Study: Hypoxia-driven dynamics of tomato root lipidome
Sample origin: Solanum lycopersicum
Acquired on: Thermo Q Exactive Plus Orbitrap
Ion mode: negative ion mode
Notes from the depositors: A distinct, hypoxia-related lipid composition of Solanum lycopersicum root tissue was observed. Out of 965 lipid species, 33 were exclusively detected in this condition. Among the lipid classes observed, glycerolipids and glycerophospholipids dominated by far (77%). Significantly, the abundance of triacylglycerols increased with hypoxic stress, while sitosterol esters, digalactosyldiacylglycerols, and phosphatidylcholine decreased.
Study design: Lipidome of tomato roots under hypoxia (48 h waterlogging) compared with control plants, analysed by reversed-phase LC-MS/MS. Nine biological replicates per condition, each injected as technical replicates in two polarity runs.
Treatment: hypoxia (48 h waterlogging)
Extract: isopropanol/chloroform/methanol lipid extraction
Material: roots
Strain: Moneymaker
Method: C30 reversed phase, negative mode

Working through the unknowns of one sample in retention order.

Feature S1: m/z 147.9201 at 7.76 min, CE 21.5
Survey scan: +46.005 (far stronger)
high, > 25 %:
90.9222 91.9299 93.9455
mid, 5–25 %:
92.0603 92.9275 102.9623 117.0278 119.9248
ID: Likely inorganic or metal-containing ion. Estimated probability 0.80.

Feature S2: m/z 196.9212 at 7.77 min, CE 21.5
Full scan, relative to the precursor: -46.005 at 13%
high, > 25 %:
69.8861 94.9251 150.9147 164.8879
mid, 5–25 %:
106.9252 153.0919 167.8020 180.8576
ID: Likely inorganic or metal-containing ion. Estimated probability 0.80.

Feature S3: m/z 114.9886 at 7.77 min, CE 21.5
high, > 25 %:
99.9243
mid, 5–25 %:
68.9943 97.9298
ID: Likely inorganic or metal-containing ion. A better scan would help confirm this. Estimated probability 0.78. The spectrum may be mixed.

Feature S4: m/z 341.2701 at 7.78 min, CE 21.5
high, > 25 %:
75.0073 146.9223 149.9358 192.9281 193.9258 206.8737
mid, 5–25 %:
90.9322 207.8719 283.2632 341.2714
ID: Composition C20H37O4-; not identified further. Much of the strong signal is not assigned to this ion. The spectrum may be mixed.

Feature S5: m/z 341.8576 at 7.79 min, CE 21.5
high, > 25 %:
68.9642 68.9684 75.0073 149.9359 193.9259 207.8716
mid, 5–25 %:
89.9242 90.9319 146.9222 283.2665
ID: Likely inorganic or metal-containing ion. Estimated probability 0.80.

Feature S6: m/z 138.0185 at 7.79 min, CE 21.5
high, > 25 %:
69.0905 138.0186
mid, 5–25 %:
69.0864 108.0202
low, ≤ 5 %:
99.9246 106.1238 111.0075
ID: Likely inorganic or metal-containing ion. A better scan would help confirm this. Estimated probability 0.78.

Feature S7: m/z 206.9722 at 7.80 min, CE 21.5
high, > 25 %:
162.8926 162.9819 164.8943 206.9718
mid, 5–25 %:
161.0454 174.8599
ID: Likely inorganic or metal-containing ion. Estimated probability 0.80. The spectrum may be mixed.

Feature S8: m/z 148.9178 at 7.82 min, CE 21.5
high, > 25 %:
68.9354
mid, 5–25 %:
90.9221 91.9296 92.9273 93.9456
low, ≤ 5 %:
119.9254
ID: Likely inorganic or metal-containing ion. Estimated probability 0.80. The spectrum may be mixed.

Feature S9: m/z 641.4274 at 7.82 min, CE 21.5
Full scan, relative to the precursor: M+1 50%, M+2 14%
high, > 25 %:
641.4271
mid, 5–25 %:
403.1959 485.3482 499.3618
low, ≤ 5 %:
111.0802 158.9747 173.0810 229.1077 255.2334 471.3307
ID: Ion formula probably C35H61O10-.

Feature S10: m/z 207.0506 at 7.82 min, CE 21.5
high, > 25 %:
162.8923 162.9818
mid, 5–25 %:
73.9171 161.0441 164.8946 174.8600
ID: Likely inorganic or metal-containing ion. Estimated probability 0.80. The spectrum may be mixed.

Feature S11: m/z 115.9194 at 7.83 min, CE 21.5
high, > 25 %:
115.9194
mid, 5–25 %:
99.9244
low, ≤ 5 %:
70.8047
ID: Likely inorganic or metal-containing ion. A better scan would help confirm this. Estimated probability 0.78.

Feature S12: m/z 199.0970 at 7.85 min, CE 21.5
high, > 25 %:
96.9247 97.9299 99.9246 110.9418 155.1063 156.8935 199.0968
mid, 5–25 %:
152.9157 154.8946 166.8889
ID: Precursor loses CO2 to 155.1063. The spectrum may be mixed.

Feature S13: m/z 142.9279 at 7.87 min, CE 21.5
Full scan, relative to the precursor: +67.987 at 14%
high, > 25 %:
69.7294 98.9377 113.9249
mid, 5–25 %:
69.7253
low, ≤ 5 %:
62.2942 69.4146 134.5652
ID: Likely inorganic or metal-containing ion. A better scan would help confirm this. Estimated probability 0.78.

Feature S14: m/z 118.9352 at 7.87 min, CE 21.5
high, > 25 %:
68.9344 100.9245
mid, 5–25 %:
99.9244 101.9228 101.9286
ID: Likely inorganic or metal-containing ion. A better scan would help confirm this. Estimated probability 0.78. The spectrum may be mixed.

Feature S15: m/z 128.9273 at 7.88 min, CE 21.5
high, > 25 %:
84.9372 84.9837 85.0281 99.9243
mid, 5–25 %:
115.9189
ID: Likely inorganic or metal-containing ion. Estimated probability 0.80. The spectrum may be mixed.
